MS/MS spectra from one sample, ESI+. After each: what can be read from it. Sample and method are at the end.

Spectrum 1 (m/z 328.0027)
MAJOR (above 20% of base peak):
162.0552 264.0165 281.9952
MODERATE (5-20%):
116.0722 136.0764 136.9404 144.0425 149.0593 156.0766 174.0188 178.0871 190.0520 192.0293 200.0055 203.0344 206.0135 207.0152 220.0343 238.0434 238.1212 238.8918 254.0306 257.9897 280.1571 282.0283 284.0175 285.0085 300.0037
Neutral losses: CH2O2 to 281.9952. No formula scored well. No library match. Observed at 1.8 min.

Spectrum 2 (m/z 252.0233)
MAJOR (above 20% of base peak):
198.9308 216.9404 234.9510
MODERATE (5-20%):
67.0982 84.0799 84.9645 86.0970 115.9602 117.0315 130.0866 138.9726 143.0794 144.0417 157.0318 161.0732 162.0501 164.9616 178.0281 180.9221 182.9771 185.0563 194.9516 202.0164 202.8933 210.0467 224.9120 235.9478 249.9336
No formula scored well. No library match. Observed at 1.8 min.

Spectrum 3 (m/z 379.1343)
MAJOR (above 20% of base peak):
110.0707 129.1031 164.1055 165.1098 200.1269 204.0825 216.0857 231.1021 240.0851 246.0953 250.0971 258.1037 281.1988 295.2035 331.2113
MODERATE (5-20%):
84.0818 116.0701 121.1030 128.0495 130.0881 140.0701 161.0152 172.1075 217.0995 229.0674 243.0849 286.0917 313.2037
Fragments with one fitting formula: 129.1031 C6H13N2O+, 128.0495 C9H6N+, 116.0701 C5H10NO2+, 84.0818 C5H10N+. Often a marker: 84.0818 (lysine or pipecolate immonium); isomers are possible. No formula scored well. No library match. Observed at 2.3 min.

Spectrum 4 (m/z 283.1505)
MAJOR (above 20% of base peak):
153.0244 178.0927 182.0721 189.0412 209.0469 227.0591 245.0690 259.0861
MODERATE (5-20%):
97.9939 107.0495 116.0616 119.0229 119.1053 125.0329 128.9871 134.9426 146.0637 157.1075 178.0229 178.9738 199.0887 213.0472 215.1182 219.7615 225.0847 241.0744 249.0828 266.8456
Fragments with one fitting formula: 119.1053 C6H15O2+. No formula scored well. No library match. Observed at 4.4 min.

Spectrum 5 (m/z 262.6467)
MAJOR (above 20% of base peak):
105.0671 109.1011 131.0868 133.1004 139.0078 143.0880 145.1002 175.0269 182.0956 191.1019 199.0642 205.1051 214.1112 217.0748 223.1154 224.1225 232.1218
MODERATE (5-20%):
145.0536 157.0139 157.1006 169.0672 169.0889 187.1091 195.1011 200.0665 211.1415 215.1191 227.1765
No formula scored well. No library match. Observed at 4.9 min.

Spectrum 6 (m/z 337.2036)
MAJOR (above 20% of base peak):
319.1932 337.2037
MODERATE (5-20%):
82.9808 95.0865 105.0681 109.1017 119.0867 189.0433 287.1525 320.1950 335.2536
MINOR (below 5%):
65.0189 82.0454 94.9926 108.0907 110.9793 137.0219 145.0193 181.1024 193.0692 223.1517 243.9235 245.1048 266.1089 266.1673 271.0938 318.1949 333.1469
Neutral losses: H2O to 319.1932. Fragments with one fitting formula: 119.0867 C9H11+, 109.1017 C8H13+, 95.0865 C7H11+. No formula scored well. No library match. Observed at 6.7 min.

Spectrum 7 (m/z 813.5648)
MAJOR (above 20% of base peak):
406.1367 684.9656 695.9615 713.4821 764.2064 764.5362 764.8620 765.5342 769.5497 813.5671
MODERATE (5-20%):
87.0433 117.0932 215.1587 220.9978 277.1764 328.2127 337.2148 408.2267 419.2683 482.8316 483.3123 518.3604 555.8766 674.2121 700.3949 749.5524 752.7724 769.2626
Neutral losses: CH2O2 + H2O to 749.5524. Fragments with one fitting formula: 87.0433 C4H7O2+. No formula scored well. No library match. Observed at 12.3 min.

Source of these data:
Species: Mus musculus
Acquired on: maXis
Run details: treatment: 3SL in drinking water; time: day after treatment: d8; treatment stage: Post-treatment; material: feces; method: C18 reverse phase, positive ESI LC-MS/MS
MassIVE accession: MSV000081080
